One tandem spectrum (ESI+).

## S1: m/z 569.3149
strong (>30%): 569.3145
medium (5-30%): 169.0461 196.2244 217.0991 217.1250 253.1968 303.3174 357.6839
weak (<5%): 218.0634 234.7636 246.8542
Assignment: The ion is C24H50NaO13+. This ion alone may not settle the call. RT = 3.7 min

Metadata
Instrument: Q Exactive HF
Sample metadata: run type: blank
Data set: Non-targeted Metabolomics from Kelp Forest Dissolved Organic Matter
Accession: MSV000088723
